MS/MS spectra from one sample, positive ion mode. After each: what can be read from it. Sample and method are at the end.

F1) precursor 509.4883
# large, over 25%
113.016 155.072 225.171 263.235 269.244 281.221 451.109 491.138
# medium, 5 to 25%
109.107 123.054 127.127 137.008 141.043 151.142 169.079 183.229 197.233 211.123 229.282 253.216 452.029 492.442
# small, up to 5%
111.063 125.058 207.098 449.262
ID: Tentative composition C33H65O3+. A better scan would help confirm this. Much of the strong signal is not assigned to this ion. Elutes at 71.8 min.

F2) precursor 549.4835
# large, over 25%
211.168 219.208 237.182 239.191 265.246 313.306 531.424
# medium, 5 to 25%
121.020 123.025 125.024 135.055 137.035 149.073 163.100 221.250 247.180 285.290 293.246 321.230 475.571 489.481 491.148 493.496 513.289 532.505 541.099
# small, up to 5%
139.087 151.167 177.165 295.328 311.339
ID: The ion is C35H65O4+. A better scan would help confirm this. Elutes at 71.9 min.

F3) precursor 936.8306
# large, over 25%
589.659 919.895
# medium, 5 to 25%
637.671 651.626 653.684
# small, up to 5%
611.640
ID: Tentative composition C61H110NO5+. A better scan would help confirm this. Elutes at 71.8 min.

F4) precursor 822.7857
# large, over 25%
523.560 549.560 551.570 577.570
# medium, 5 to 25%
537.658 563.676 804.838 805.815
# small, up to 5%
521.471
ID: Tentative composition C52H104NO5+. Much of the strong signal is not assigned to this ion. Elutes at 72.2 min.

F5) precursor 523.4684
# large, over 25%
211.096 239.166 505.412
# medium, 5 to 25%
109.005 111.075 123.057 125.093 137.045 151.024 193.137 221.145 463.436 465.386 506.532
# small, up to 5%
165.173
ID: The ion is C33H63O4+. A better scan would help confirm this. Elutes at 71.9 min.

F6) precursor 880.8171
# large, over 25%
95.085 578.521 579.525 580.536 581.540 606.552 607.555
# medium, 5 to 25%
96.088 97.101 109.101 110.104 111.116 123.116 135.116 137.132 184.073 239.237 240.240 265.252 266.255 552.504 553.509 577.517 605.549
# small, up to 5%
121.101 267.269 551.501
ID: Tentative composition C55H108NO6+. What was isolated is the M+2 isotope of that ion. Elutes at 71.9 min.

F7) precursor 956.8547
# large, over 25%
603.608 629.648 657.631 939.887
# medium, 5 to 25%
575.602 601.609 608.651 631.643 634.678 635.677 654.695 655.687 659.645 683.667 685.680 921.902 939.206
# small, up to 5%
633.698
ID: Tentative composition C61H114NO6+. Elutes at 72.1 min.

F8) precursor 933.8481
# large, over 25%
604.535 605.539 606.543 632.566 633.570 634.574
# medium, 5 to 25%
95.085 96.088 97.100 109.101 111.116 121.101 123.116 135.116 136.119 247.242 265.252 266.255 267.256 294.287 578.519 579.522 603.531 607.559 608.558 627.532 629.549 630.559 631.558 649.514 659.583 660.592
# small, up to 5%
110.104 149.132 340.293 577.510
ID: Fragments with one fitting formula: 135.116 C10H15+, 123.116 C9H15+, 121.101 C9H13+, 111.116 C8H15+, 109.101 C8H13+, 97.100 C7H13+, 95.085 C7H11+. Elutes at 72.1 min.

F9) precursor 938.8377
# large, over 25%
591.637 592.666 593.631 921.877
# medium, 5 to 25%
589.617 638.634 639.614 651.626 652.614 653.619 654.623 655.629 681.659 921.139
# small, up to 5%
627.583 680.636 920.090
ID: Tentative composition C61H110NO5+. What was isolated is the M+2 isotope of that ion. Elutes at 72.2 min.

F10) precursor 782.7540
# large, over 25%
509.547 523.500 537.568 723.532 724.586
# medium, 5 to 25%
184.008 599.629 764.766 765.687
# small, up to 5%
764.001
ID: Tentative composition C49H100NO5+. A better scan would help confirm this. Elutes at 71.8 min.

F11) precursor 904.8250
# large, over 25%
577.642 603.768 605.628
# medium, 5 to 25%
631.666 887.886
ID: Tentative composition C57H110NO6+. A better scan would help confirm this. Elutes at 72.0 min.

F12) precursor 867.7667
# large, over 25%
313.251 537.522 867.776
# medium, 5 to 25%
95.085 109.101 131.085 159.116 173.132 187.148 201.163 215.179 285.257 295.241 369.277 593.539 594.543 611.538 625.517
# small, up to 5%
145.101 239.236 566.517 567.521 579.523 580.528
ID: Fragments with one fitting formula: 173.132 C13H17+, 159.116 C12H15+, 131.085 C10H11+, 109.101 C8H13+, 95.085 C7H11+. Elutes at 71.8 min.

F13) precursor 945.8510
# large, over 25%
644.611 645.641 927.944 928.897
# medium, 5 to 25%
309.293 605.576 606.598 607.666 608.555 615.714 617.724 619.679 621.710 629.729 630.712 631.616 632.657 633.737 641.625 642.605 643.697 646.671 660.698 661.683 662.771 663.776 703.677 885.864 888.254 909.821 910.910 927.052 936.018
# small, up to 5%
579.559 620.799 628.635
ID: Tentative composition C59H113N2O6+. Another ion of the same compound would help confirm this. Elutes at 72.0 min.

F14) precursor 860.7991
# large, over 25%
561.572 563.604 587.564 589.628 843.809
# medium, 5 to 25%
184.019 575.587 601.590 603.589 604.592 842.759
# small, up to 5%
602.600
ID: Tentative composition C55H106NO5+. Elutes at 71.9 min.

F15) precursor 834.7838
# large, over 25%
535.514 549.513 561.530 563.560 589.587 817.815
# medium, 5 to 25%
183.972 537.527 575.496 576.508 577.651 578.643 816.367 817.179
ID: Tentative composition C53H104NO5+. Elutes at 71.8 min.

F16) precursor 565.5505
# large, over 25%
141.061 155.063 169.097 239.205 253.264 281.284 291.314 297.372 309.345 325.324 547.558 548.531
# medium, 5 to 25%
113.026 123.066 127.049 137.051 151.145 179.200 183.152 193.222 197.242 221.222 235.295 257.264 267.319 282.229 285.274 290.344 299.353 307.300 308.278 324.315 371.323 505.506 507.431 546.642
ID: Tentative composition C37H73O3+. Elutes at 72.2 min.

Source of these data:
Organism: Homo sapiens
Acquired on: LTQ Orbitrap Velos
Time: 7 hours
Method: lipidomics, positive mode
Treatment: mock infection
Material: Calu-3 2B4 cells
Project: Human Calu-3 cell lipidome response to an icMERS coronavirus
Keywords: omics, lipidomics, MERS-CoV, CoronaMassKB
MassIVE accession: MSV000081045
